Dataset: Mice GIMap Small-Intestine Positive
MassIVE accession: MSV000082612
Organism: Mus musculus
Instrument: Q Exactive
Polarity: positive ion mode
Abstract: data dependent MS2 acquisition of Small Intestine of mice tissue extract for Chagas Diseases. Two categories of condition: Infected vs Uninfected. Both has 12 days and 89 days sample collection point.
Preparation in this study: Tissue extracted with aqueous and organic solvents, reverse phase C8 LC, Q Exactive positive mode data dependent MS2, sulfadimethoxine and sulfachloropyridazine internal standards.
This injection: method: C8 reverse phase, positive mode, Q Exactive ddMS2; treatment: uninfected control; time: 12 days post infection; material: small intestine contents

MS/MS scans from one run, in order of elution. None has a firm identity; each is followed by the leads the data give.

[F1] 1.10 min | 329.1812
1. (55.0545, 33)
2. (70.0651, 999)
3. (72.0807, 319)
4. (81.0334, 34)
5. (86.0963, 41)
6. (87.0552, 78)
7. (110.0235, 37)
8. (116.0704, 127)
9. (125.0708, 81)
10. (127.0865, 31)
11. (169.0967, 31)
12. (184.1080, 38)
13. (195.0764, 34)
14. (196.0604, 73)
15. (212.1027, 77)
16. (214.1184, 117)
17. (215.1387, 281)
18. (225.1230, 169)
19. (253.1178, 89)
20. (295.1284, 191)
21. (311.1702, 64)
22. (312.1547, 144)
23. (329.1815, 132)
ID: Tentatively Asn-Pro-Val, CC(C)C(NC(=O)C1CCCN1C(=O)C(N)CC(N)=O)C(=O)O or a related isomer (C14H24N4O5, [M+H]+).
Peak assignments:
329.1815 C14H25N4O5+ (precursor)
312.1547 C14H22N3O5+ (NH3 lost)
311.1702 C14H23N4O4+ (H2O lost)
253.1178 C12H17N2O4+ (C2H8N2O lost)
225.1230 C11H17N2O3+
215.1387 C10H19N2O3+
214.1184 C9H16N3O3+
212.1027 C9H14N3O3+
196.0604 C9H10NO4+
125.0708 C6H9N2O+
116.0704 C5H10NO2+
87.0552 C3H7N2O+
86.0963 C5H12N+
72.0807 C4H10N+
70.0651 C4H8N+
Candidates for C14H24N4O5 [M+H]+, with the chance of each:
Asn-Pro-Val, CC(C)C(NC(=O)C1CCCN1C(=O)C(N)CC(N)=O)C(=O)O 0.70
something else 0.30

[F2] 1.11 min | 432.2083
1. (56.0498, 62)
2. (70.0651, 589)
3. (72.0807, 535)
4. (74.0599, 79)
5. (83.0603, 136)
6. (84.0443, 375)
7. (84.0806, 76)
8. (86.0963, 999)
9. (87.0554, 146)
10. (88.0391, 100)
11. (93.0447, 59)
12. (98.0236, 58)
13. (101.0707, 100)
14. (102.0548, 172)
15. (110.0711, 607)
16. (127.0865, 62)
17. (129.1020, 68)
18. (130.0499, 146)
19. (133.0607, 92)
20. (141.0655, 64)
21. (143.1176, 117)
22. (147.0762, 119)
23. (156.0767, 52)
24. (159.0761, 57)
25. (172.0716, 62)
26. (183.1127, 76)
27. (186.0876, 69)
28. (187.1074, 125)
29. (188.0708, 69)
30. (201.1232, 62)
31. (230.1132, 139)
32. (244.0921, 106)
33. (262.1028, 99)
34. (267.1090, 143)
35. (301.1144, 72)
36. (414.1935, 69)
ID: Ion C17H30N5O8+, likely [M+H]+ of C17H29N5O8; structure open. A better scan would help confirm this.
Peak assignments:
301.1144 C11H17N4O6+
267.1090 C11H15N4O4+
262.1028 C9H16N3O6+
244.0921 C9H14N3O5+
230.1132 C9H16N3O4+
201.1232 C9H17N2O3+
188.0708 C11H10NO2+
187.1074 C8H15N2O3+
186.0876 C7H12N3O3+
183.1127 C9H15N2O2+
172.0716 C6H10N3O3+
159.0761 C6H11N2O3+
156.0767 C6H10N3O2+
147.0762 C5H11N2O3+
143.1176 C7H15N2O+
141.0655 C6H9N2O2+
133.0607 C4H9N2O3+
130.0499 C5H8NO3+
129.1020 C6H13N2O+
127.0865 C6H11N2O+
110.0711 C5H8N3+
102.0548 C4H8NO2+
101.0707 C4H9N2O+
98.0236 C4H4NO2+
93.0447 C5H5N2+
88.0391 C3H6NO2+
87.0554 C3H7N2O+
86.0963 C5H12N+
84.0806 C5H10N+
84.0443 C4H6NO+
83.0603 C4H7N2+
74.0599 C3H8NO+
72.0807 C4H10N+
70.0651 C4H8N+
56.0498 C3H6N+

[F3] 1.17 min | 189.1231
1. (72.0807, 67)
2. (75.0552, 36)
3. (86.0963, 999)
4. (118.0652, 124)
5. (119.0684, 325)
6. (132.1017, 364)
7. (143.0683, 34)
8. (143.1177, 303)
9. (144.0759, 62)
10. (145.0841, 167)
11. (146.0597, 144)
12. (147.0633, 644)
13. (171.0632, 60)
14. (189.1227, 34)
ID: Tentatively Gly-Ile, CCC(C)C(NC(=O)CN)C(=O)O or a related isomer (C8H16N2O3, [M+H]+). Class: Carboxylic acids and derivatives.
Peak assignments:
189.1227 C8H17N2O3+ (precursor)
143.1177 C7H15N2O+ (CH2O2 lost)
132.1017 C6H14NO2+ (C2H3NO lost)
118.0652 C8H8N+ (H9NO3 lost)
86.0963 C5H12N+
72.0807 C4H10N+
Candidates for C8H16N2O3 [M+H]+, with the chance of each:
Gly-Leu, CC(C)CC(NC(=O)CN)C(=O)O 0.30
Gly-Ile, CCC(C)C(NC(=O)CN)C(=O)O 0.11
something else 0.59
